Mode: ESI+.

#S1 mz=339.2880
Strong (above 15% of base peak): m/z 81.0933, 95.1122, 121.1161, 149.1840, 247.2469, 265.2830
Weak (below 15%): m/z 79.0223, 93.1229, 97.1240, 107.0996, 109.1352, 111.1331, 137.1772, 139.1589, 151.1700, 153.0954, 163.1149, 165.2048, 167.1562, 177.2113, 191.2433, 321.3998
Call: Best ion formula, uncertain: C21H39O3+. This scan alone may not settle the call. Much of the strong signal is not assigned to this ion. Elutes at 1344 s.

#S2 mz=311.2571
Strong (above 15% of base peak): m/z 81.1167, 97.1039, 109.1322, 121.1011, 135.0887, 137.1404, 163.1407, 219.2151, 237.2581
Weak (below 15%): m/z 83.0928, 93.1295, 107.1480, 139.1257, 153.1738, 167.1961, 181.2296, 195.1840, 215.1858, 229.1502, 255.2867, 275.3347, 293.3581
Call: Best ion formula, uncertain: C19H35O3+. Much of the strong signal is not assigned to this ion. Elutes at 1340 s.

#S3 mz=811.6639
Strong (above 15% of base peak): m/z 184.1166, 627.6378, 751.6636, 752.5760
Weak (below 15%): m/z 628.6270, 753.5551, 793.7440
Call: The ion is C47H92N2O6P+. This scan alone may not settle the call. Elutes at 1339 s.

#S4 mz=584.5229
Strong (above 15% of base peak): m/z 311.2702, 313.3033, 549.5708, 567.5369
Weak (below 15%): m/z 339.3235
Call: Best ion formula, uncertain: C35H70NO5+. Much of the strong signal is not assigned to this ion. Elutes at 1338 s.

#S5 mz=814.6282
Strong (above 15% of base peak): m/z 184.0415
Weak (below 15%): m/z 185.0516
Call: The ion is C46H89NO8P+. This scan alone may not settle the call. Much of the strong signal is not assigned to this ion. Elutes at 1334 s.

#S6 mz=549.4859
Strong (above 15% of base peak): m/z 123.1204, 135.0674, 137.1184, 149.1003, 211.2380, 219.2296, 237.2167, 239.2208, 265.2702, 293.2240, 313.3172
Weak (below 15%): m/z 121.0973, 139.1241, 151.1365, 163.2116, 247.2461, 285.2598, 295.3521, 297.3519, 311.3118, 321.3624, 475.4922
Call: The ion is C35H65O4+. This scan alone may not settle the call. Much of the strong signal is not assigned to this ion. Elutes at 1336 s.

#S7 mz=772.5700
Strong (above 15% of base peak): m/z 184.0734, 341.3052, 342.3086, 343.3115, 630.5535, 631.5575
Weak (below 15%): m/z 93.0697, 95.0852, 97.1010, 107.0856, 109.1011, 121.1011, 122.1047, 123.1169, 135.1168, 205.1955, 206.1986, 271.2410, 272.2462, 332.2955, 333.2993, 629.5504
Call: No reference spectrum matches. No formula scored well. Small ions: 135.1168 C10H15+, 121.1011 C9H13+, 109.1011 C8H13+, 107.0856 C8H11+, 95.0852 C7H11+, 93.0697 C7H9+. Elutes at 1338 s.

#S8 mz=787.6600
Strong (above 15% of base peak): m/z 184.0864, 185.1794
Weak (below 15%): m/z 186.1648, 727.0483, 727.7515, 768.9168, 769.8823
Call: Tentatively the lipid SM 40:2;O2 (C45H89N2O6P, [M+H]+). What was isolated is the M+2 isotope of that ion. Estimated probability 0.50. Elutes at 1332 s.

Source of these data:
Organism: Homo sapiens
Mass spectrometer: LTQ Orbitrap Velos
Preparation in this study: Lipids extracted from cell monolayers by chloroform/methanol (MPLEx); lipid phase analysed by LC-MS/MS on an LTQ Orbitrap Velos, positive mode.
Material: hepatocarcinoma cell line cells
Method: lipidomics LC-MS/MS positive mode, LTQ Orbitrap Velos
Extract: chloroform/methanol lipid phase (MPLEx)
Treatment: mock infection (no virus)
Time: 72 h
Dataset: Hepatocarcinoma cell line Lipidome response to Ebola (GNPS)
